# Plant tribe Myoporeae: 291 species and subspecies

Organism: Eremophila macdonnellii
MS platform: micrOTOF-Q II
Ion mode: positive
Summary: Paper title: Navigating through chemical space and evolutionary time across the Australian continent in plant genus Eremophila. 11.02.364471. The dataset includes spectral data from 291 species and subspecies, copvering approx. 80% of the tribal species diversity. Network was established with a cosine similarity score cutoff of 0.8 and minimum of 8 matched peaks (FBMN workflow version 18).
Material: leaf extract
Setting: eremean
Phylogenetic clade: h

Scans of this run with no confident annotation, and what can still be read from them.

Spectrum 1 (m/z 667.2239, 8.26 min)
99.055 5
121.062 11
127.045 7
131.051 9
135.044 12 C8H7O2+
137.063 9
149.060 75 C9H9O2+
150.062 12
167.070 100 C9H11O3+
168.078 11
173.059 6 C11H9O2+
203.089 6 C9H15O5+
205.084 6 C12H13O3+
215.062 8
233.082 11 C13H13O4+
235.092 8
247.086 5
293.099 7
311.112 14 C15H19O7+
321.085 6 C12H17O10+
339.117 8 C27H15+
505.183 5 C29H29O8+
Call: Tentative composition C31H39O16+.

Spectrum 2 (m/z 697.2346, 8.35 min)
85.026 4
93.069 4 C7H9+
121.065 15 C8H9O+
127.039 4 C6H7O3+
131.049 21 C9H7O+
137.056 5
149.060 100 C9H9O2+
150.062 11
165.055 10 C9H9O3+
167.071 88 C9H11O3+
168.072 9
175.078 7
203.070 13 C12H11O3+
233.082 14 C13H13O4+
235.105 4
263.090 8 C14H15O5+
293.099 9
311.108 17 C22H15O2+
312.120 4
351.125 4
369.131 5
385.128 9 C21H21O7+
Call: Tentative composition C32H41O17+.

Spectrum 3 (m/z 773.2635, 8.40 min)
137.059 21 C8H9O2+
165.056 11 C9H9O3+
175.076 18 C11H11O2+
176.075 5
187.073 6 C12H11O2+
203.071 33 C12H11O3+
205.086 26 C12H13O3+
215.070 7 C13H11O3+
217.089 5
233.080 55 C13H13O4+
234.085 10
235.096 51 C13H15O4+
236.099 8
263.092 100 C14H15O5+
264.093 20
298.084 8
339.127 9 C13H23O10+
351.125 15
369.132 65 C21H21O6+
370.135 13
371.146 5
387.143 12 C21H23O7+
Call: Tentative composition C38H45O17+.

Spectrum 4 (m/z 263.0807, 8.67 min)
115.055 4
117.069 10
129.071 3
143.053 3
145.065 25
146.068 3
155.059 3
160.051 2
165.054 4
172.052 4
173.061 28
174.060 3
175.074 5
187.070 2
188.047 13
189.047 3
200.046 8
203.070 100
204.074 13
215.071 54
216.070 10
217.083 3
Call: Reads as metal adduct ion.

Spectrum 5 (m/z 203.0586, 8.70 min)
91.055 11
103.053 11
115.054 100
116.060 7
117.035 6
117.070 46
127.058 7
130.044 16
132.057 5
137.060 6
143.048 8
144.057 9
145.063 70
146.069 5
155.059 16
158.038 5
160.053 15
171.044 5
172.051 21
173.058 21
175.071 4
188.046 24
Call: Likely calcium adduct ion: CaC7H15O4+.

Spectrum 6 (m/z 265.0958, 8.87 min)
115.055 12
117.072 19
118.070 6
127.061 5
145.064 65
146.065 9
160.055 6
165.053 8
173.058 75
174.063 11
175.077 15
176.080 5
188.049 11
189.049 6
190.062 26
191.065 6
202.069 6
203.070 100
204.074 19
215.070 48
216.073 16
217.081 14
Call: Likely calcium adduct ion: CaC13H21OS+.

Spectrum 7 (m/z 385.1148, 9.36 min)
135.044 10 C8H7O2+
135.063 12
137.061 100 C8H9O2+
138.061 6
165.056 27 C9H9O3+
167.068 4 C9H11O3+
179.030 11
187.087 5
193.048 29 C10H9O4+
193.089 7
194.060 9
203.071 8 C12H11O3+
337.104 5
355.113 11
Call: Tentative composition C17H21O10+.

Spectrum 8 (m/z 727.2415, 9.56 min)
117.040 2
137.055 2
163.038 100 C9H7O3+
164.042 8
181.049 12 C9H9O4+
235.120 2
249.106 2
279.115 5 C22H15+
307.075 4
307.145 2
325.094 21 C15H17O8+
326.089 4
336.159 2
383.212 2
385.175 5 C26H25O3+
401.150 2
402.155 3
Call: Tentative composition C33H43O18+.

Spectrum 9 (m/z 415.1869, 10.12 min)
107.048 3
151.075 100 C9H11O2+
151.157 3
152.081 10
155.068 2
165.053 25 C9H9O3+
166.060 5
167.062 2
181.087 31 C10H13O3+
182.093 6
189.090 5 C12H13O2+
195.062 17 C5H11N2O6+
195.108 2
196.075 3
217.082 6 C8H13N2O5+
219.103 4 C13H15O3+
247.094 4
247.148 3
338.158 2
379.143 3
385.164 10
386.154 5
Call: Tentative composition C22H27N2O6+.

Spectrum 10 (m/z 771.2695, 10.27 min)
137.059 2
207.065 100 C11H11O4+
208.069 12
351.107 4 C17H19O8+
367.189 2
369.117 17 C17H21O9+
370.128 4
401.173 2
Call: Tentative composition C35H47O19+.

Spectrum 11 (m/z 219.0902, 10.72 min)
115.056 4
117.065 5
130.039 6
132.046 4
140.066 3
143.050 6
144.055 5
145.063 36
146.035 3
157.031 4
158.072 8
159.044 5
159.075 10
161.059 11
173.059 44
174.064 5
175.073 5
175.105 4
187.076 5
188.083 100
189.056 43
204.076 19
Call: Likely calcium adduct ion: CaC8H19O4+.

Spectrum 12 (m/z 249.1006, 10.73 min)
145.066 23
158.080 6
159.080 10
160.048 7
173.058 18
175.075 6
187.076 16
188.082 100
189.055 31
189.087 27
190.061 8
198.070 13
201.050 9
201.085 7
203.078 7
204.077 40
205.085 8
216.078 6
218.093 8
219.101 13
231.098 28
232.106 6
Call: Likely calcium adduct ion: CaC12H19NO2+.

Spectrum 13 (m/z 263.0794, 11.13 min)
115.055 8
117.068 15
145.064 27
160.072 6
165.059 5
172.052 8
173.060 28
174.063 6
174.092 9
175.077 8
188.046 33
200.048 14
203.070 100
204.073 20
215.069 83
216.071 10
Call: Reads as metal adduct ion.

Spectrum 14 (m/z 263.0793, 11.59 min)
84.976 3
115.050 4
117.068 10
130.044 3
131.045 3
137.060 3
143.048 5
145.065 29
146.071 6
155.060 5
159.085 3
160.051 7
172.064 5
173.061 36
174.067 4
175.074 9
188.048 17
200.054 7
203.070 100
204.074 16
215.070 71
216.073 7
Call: Reads as metal adduct ion.

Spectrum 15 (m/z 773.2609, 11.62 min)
137.061 15 C8H9O2+
165.054 25 C9H9O3+
175.076 28 C11H11O2+
187.076 6 C12H11O2+
203.070 35 C12H11O3+
205.085 59 C12H13O3+
206.085 6
217.086 10 C13H13O3+
233.080 60 C13H13O4+
234.084 7
235.095 49 C13H15O4+
235.171 6 C15H23O2+
236.096 9
263.089 100 C14H15O5+
264.091 19
298.085 13
339.116 18 C27H15+
351.123 13 C21H19O5+
369.133 59 C21H21O6+
370.136 11
370.191 5
387.143 11 C21H23O7+
Call: Tentative composition C38H45O17+.

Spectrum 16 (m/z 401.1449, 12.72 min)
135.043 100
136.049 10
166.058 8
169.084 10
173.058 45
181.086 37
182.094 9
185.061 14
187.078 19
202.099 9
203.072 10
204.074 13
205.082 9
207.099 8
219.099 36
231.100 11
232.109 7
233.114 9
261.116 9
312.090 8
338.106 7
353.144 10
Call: Likely calcium adduct ion: CaC17H29O8+.

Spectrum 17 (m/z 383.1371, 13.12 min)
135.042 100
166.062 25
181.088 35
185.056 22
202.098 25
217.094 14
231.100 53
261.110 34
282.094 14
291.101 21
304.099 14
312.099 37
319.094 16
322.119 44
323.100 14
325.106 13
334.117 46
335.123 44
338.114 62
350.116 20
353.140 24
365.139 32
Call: Likely calcium adduct ion: CaC14H31O7S+.

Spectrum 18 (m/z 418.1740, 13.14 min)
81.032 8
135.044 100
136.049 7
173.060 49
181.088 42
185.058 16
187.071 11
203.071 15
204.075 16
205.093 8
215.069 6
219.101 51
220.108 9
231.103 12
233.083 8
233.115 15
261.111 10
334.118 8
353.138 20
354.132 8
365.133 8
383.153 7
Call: Likely calcium adduct ion: CaC17H32NO8+.

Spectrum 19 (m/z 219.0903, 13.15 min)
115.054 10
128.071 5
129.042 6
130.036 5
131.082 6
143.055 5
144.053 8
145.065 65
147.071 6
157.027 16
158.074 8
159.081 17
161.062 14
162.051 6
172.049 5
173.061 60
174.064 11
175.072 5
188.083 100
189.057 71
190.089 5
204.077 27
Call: Likely calcium adduct ion: CaC8H19O4+.
